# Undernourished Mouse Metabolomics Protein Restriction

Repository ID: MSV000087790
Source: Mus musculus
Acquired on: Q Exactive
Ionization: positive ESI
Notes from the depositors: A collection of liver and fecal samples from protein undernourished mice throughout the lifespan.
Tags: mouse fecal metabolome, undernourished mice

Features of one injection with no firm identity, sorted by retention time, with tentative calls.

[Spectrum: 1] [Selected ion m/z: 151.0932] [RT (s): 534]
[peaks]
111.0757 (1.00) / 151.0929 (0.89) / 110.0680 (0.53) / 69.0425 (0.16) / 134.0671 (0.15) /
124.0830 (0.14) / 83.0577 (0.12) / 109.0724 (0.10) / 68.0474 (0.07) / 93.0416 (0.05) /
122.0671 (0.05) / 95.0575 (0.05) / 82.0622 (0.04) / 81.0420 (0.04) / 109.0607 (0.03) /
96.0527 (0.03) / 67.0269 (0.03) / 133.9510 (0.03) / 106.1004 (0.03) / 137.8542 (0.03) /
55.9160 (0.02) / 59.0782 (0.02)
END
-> Precursor loses NH3 to 134.0671, HCN to 124.0830.

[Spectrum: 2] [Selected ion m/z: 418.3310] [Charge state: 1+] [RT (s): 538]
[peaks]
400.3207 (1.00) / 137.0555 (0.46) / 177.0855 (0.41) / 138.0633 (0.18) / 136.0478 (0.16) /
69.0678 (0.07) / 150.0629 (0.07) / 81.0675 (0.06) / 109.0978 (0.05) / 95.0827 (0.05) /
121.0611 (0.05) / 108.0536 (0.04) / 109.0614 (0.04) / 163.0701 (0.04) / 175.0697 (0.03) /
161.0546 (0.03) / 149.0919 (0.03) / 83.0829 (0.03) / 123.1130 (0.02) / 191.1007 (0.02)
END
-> Best ion formula, uncertain: C26H44NO3+. Much of the strong signal is not assigned to this ion.

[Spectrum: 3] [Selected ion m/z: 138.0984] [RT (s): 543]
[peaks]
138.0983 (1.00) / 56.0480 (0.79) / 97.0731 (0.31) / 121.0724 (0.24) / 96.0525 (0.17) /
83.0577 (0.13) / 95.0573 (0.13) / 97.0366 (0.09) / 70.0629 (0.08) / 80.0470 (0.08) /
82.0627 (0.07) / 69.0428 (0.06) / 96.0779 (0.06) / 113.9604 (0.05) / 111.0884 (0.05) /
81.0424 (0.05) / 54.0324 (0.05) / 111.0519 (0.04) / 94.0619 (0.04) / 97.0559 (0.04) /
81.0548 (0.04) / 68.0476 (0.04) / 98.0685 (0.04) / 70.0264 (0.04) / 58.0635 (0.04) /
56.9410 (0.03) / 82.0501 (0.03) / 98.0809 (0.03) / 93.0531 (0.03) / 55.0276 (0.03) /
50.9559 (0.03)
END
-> Precursor loses NH3 to 121.0724, C3H6 to 96.0525.

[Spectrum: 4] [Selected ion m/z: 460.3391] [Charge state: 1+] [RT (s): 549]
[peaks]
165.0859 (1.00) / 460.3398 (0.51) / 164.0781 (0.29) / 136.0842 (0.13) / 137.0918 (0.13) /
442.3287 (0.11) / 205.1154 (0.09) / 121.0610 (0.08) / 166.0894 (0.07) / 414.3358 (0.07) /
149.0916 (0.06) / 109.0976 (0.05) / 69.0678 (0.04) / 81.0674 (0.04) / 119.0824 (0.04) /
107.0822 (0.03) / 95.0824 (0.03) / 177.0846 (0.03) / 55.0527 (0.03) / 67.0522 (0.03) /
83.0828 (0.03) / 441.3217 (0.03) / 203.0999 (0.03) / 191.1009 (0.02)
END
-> Precursor loses H2O to 442.3287. Small ions: 149.0916 C5H13N2O3+.

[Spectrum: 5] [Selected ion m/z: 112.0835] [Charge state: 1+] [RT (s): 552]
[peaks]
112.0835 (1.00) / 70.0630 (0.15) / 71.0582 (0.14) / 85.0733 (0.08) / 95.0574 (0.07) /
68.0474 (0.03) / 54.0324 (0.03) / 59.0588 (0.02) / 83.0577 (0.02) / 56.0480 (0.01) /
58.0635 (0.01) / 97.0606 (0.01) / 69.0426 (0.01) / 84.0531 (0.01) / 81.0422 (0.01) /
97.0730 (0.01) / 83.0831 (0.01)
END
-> Precursor loses NH3 to 95.0574, HCN to 85.0733.

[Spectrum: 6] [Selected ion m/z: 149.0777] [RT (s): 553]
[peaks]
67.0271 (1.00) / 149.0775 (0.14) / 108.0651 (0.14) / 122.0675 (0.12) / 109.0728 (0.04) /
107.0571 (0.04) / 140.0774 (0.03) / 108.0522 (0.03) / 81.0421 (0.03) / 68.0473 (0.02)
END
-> Precursor loses HCN to 122.0675. Small ions: 108.0651 C3H10NO3+.

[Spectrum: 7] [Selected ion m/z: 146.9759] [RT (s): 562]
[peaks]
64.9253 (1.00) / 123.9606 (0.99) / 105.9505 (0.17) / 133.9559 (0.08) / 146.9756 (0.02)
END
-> Reads as inorganic or metal-containing ion.

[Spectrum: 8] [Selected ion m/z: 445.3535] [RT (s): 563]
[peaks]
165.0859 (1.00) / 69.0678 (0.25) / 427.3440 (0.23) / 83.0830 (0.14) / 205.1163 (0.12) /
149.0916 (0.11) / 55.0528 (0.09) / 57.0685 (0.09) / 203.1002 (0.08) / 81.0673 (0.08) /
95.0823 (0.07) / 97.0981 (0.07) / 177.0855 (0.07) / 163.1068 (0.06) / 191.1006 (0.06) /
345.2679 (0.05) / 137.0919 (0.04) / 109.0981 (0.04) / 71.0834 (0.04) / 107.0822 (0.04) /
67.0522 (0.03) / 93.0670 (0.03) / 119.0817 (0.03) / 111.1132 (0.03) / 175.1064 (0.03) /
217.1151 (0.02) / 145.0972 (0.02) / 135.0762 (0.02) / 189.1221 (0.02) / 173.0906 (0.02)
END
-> Precursor loses H2O to 427.3440. Small ions: 149.0916 C5H13N2O3+.

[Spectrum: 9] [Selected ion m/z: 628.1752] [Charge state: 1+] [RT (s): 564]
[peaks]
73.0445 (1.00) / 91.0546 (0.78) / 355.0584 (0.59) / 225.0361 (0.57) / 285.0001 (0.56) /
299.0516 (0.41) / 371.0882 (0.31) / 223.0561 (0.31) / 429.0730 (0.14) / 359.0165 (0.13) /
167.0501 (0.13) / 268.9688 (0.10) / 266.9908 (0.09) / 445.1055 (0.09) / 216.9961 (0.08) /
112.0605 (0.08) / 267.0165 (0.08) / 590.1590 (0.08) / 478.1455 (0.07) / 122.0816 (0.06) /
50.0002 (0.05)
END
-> Small ions: 122.0816 C4H12NO3+, 91.0546 C7H7+.

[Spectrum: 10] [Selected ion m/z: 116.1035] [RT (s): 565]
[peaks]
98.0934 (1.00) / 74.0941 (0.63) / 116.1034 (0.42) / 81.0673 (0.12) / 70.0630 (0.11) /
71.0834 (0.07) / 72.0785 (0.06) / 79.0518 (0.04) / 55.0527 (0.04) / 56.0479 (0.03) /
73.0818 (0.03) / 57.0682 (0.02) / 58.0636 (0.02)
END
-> Precursor loses H2O to 98.0934, H2O + NH3 to 81.0673.

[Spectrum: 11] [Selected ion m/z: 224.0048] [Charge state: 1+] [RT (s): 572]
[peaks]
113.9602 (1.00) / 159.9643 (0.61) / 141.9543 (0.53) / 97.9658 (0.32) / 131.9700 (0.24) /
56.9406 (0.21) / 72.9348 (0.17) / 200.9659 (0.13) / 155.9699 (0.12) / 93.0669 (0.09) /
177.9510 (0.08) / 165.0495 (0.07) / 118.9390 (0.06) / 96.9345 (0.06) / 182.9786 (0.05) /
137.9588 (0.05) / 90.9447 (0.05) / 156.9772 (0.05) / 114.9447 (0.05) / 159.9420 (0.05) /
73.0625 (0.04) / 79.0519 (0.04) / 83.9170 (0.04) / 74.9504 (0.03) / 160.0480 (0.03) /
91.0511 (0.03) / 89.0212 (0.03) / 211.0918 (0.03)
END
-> Reads as inorganic or metal-containing ion.

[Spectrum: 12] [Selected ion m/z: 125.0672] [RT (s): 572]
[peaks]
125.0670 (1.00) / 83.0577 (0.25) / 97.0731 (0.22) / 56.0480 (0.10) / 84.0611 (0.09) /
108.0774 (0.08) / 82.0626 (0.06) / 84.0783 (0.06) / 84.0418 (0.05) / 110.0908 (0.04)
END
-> Precursor loses CO to 97.0731, C2H2O to 83.0577.

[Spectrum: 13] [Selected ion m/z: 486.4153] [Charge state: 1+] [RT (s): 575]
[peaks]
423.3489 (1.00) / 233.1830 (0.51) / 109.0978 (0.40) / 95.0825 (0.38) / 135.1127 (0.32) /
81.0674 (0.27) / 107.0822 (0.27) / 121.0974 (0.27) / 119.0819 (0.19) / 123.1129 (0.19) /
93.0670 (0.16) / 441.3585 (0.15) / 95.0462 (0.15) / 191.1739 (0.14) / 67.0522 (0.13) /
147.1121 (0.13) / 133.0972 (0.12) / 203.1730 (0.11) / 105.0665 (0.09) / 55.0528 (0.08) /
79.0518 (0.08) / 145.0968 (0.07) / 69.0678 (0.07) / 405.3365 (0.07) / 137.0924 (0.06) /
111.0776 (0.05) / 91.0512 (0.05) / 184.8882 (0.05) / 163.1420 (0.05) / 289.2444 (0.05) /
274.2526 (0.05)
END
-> Best ion formula, uncertain: C28H56NO5+. Much of the strong signal is not assigned to this ion.

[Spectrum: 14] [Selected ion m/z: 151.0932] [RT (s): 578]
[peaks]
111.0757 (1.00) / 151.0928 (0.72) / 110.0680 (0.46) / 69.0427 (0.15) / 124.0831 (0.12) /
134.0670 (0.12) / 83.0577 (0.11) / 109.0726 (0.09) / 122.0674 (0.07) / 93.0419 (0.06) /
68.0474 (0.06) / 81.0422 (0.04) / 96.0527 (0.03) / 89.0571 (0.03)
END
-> Precursor loses NH3 to 134.0670, HCN to 124.0831.

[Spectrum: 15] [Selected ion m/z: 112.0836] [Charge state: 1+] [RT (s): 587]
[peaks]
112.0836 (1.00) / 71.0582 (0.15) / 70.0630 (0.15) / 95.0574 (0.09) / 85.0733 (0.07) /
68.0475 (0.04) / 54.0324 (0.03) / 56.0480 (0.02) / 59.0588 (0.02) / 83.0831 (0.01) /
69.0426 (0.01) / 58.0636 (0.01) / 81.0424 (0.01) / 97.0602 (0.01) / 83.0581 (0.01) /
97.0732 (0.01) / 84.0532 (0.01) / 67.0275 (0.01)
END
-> Precursor loses NH3 to 95.0574, HCN to 85.0733.

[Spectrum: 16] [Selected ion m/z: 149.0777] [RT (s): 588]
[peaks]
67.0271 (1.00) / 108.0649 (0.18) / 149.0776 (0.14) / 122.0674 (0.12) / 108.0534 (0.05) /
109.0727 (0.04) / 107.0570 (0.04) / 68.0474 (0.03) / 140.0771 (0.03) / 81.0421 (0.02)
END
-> Precursor loses HCN to 122.0674. Small ions: 108.0649 C3H10NO3+.
